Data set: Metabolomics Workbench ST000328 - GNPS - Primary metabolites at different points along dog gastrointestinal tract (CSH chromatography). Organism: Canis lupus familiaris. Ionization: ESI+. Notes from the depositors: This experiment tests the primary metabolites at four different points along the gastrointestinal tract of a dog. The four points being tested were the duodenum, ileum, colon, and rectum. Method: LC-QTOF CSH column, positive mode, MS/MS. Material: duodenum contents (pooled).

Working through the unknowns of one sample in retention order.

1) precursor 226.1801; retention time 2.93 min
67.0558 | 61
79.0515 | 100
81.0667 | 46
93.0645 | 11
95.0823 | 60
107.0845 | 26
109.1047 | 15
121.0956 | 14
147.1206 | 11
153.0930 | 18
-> The ion is C13H24NO2+. Much of the strong signal is not assigned to this ion.

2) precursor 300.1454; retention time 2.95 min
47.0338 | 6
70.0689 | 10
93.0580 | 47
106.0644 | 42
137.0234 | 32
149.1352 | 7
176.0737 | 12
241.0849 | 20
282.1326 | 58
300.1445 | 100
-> Ranked ion formulas (unconfirmed): C14H22NO6+ (59% of fragment height). The first would be C14H21NO6 as [M+H]+. Assuming C14H22NO6+: assigned ions: 282.1326 C14H20NO5+, 137.0234 C7H5O3+, 106.0644 C7H8N+. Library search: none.

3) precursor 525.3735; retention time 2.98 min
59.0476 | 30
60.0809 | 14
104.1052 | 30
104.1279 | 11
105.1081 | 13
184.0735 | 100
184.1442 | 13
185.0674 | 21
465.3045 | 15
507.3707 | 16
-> Ion formula probably C26H55NO7P+. The selected precursor is its M+1 isotope peak. Estimated probability 0.58.

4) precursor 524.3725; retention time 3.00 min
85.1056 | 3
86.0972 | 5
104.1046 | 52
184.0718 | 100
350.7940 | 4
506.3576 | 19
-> The ion is C26H55NO7P+. This scan alone may not settle the call.

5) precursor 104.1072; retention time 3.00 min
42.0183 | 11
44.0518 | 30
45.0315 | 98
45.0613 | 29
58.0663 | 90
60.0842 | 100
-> The ion is C5H14NO+. This scan alone may not settle the call. Much of the strong signal is not assigned to this ion.

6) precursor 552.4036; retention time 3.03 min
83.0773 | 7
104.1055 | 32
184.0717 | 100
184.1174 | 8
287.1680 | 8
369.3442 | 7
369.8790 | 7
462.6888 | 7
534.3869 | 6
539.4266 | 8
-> The ion is C28H59NO7P+.

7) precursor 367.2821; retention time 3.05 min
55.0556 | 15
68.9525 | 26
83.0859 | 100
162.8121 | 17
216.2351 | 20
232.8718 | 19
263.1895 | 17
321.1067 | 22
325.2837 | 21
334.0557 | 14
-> Ion formula probably C20H40NaO4+. Another ion of the same compound would help confirm this. Much of the strong signal is not assigned to this ion.

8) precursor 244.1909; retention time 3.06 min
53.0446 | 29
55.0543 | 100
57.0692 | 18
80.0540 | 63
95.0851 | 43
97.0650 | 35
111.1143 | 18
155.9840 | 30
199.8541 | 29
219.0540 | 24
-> Ion formula probably C13H26NO3+. Much of the strong signal is not assigned to this ion.
